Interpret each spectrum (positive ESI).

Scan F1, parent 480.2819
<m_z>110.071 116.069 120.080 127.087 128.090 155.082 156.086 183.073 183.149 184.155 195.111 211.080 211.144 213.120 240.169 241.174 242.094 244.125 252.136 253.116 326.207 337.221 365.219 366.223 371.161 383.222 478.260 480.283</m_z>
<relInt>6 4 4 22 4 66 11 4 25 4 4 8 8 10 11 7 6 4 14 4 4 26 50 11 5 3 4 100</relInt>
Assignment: Fragments: 365.219 C18H29N4O4+, 183.149 C10H19N2O+, 155.082 C7H11N2O2+, 127.087 C6H11N2O+. [M+H]+ of C23H37N5O6; a weak lead is CCC(C)C(NC(=O)C1CCCN1C(=O)CNC(=O)C1CCCN1)C(=O)N1CCCC1C(=O)O or something close to it. Likely class: Polypeptides. Retention 3.7 min.
Candidates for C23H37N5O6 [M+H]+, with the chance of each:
CCC(C)C(NC(=O)C1CCCN1C(=O)CNC(=O)C1CCCN1)C(=O)N1CCCC1C(=O)O 0.35
CC(C)CC(NC(=O)C1CCCN1C(=O)CNC(=O)C1CCCN1)C(=O)N1CCCC1C(=O)O (in silico) 0.04
not listed 0.61

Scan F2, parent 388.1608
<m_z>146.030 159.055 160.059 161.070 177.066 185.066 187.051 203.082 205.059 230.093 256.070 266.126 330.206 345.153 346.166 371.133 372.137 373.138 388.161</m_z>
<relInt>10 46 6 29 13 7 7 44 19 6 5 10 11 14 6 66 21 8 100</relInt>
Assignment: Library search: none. Ranked ion formulas (unconfirmed): C14H28N3NaO6P+ 0.12. Losses from the precursor: NH3 to 371.133, HNCO to 345.153. Retention 3.7 min.

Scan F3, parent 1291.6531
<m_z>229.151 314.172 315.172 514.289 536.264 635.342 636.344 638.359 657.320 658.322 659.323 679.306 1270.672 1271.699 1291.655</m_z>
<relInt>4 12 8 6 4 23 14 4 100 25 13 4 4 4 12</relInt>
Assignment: The ion is C60H92N12NaO18+. This ion alone may not settle the call. Much of the strong signal is not assigned to this ion. Retention 3.8 min.

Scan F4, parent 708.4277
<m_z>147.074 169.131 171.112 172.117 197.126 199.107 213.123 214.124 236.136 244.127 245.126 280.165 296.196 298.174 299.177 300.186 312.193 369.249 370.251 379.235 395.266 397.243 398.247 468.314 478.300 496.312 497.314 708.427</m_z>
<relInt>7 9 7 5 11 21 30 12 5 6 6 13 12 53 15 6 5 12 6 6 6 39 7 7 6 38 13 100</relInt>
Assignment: Likely CC(C)C(NC(=O)C(NC(=O)C1CCCN1C(=O)C(N)C(C)O)C(C)C)C(=O)NC(C(=O)N1CCCC1C(=O)N1CCCC1C(=O)O)C(C)C or a close isomer (C34H57N7O9, [M+H]+). Retention 3.8 min.
Candidates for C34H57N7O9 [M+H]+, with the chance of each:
CC(C)C(NC(=O)C(NC(=O)C1CCCN1C(=O)C(N)C(C)O)C(C)C)C(=O)NC(C(=O)N1CCCC1C(=O)N1CCCC1C(=O)O)C(C)C 0.77
not listed 0.23

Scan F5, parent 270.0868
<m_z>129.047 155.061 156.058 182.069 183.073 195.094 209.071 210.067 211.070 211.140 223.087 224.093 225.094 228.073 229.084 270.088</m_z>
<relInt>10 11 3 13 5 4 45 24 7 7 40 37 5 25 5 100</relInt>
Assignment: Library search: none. Ranked ion formulas (unconfirmed): C14H12N3O3+ 0.22. Retention 3.8 min.

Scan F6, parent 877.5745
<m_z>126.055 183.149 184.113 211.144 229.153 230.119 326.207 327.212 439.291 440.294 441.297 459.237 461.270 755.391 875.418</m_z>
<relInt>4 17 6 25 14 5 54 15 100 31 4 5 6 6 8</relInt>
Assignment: Fragment formulas: 211.144 C11H19N2O2+, 184.113 C13H14N+, 183.149 C10H19N2O+. Ion formula probably C44H77N8O10+. Retention 4.0 min.

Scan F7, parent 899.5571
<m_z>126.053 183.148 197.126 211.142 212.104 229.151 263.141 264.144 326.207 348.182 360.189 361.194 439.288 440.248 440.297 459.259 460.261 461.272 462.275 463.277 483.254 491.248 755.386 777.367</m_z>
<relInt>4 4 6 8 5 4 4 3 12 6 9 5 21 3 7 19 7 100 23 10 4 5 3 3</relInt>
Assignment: Ion formula probably C44H76N8NaO10+. This ion alone may not settle the call. Retention 4.0 min.

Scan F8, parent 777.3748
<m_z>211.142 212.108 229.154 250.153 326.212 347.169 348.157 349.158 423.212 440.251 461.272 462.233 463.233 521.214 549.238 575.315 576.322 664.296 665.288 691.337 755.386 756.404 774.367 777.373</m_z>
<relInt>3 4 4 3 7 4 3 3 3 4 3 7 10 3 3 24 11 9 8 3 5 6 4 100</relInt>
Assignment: Ion C33H54N8NaO12+, likely [M+Na]+ of C33H54N8O12; structure open. This ion alone may not settle the call. Retention 4.0 min.

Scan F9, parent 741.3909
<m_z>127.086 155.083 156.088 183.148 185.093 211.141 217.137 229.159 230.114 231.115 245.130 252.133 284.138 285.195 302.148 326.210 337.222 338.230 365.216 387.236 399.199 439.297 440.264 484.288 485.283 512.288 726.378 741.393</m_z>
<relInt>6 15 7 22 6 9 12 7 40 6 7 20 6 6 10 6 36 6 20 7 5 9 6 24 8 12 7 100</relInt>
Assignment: Peaks explained: 252.133 C12H18N3O3+, 229.159 C16H21O+, 183.148 C10H19N2O+, 155.083 C7H11N2O2+. Ion C36H53N8O9+, likely [M+H]+ of C36H52N8O9; structure open. Retention 4.0 min.
Candidates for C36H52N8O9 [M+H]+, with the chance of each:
CCC(C)C(NC(=O)C1CCCN1C(=O)CNC(=O)C1CCCN1C(=O)C(N)Cc1ccccc1)C(=O)N1CCCC1C(=O)NC(CC(N)=O)C(=O)O 0.47
not listed 0.53

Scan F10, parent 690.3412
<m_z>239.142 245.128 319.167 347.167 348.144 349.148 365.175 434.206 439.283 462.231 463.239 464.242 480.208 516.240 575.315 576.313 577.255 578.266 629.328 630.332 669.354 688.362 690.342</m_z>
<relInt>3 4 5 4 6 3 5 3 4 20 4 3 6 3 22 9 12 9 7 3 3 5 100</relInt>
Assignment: Ion C30H49N7NaO10+, likely [M+Na]+ of C30H49N7O10; structure open. Likely class: Peptidomimetics. This ion alone may not settle the call. Retention 4.0 min.

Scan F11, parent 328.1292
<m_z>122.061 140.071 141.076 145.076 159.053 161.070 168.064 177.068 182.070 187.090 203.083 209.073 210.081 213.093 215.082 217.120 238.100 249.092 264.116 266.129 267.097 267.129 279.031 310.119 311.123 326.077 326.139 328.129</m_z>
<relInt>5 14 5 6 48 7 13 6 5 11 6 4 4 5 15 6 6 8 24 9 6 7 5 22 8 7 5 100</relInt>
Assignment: Assigned ions: 310.119 C17H16N3O3+, 266.129 C16H16N3O+, 215.082 C12H11N2O2+, 161.070 C9H9N2O+, 145.076 C9H9N2+, 140.071 C7H10NO2+. Ion formula probably C17H18N3O4+. Retention 4.1 min.

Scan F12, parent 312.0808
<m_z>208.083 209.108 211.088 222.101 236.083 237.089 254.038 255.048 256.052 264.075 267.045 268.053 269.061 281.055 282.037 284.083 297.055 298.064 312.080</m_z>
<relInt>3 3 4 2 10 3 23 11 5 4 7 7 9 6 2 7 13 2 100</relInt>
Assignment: Fragments: 255.048 C15H11O2S+, 254.038 C13H8N3OS+. Ion C16H14N3O2S+, likely [M+H]+ of C16H13N3O2S; structure open. Retention 4.2 min.

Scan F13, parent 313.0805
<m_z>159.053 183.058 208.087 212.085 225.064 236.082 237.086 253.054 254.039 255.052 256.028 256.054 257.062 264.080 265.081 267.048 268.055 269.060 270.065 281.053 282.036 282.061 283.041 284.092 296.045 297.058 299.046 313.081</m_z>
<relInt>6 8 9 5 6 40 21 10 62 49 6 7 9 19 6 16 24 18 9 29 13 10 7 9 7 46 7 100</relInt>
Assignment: The ion is C14H14N2NaO5+. This ion alone may not settle the call. Retention 4.2 min.

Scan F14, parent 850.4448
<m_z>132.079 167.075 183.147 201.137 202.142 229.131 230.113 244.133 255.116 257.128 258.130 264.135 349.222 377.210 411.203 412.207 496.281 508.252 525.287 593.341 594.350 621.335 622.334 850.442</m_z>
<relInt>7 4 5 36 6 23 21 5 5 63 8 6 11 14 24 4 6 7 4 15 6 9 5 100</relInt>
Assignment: Main product ions: 257.128 C15H17N2O2+, 201.137 C13H17N2+. Ion formula probably C42H60N9O10+. Retention 4.3 min.

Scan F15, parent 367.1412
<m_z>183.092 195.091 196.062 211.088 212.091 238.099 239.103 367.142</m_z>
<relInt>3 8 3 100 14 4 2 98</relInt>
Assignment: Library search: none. Ranked ion formulas (unconfirmed): C19H19N4O4+ 0.68. Top candidate: [M+H]+ of C19H18N4O4. Retention 4.4 min.

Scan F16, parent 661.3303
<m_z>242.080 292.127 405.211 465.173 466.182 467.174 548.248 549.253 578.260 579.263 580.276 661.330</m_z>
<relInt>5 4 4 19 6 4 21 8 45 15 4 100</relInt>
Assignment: Ion C33H46N6NaO7+, likely [M+Na]+ of C33H46N6O7; structure open. This ion alone may not settle the call. Retention 4.5 min.

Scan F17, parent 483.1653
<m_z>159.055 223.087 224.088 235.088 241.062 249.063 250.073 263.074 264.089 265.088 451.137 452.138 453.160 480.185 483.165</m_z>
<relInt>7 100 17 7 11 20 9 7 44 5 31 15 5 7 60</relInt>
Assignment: Assigned ions: 451.137 C26H19N4O4+, 241.062 C13H9N2O3+, 223.087 C14H11N2O+. Ion formula probably C27H23N4O5+. Retention 4.5 min.

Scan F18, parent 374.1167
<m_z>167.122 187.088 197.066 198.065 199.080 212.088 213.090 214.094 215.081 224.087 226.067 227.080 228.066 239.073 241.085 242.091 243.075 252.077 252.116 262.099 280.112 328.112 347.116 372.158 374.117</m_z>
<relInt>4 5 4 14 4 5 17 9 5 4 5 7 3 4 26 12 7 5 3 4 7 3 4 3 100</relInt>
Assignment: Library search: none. Ranked ion formulas (unconfirmed): C16H19F3N3O2S+ 0.27. Losses from the precursor: CH2O2 to 328.112. Retention 4.6 min.

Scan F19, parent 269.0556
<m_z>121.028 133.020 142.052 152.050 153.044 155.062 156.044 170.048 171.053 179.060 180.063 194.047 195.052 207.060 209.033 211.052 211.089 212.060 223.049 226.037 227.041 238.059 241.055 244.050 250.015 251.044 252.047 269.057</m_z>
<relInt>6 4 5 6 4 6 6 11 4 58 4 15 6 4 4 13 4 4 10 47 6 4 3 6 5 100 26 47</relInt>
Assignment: Peaks explained: 223.049 C13H7N2O2+, 179.060 C12H7N2+, 152.050 C11H6N+. Tentatively Phenazine-1,6-dicarboxylic acid, O=C(O)c1cccc2nc3c(C(=O)O)cccc3nc12 (C14H8N2O4, [M+H]+). Likely class: Diazanaphthalenes. Retention 4.7 min.
Candidates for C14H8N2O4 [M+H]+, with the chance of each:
Phenazine-1,6-dicarboxylic acid, O=C(O)c1cccc2nc3c(C(=O)O)cccc3nc12 0.64
6-formyloxyphenazine-1-carboxylic acid, O=COc1cccc2nc3c(C(=O)O)cccc3nc12 0.03
not listed 0.33

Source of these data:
Listed for the study as a whole: Pseudomonas, Stenotrophomonas, Achromobacter
MS platform: maXis
Material: bacterial culture
Health: cystic fibrosis lung isolate
Data set: MicrobialIsolates CFlungs
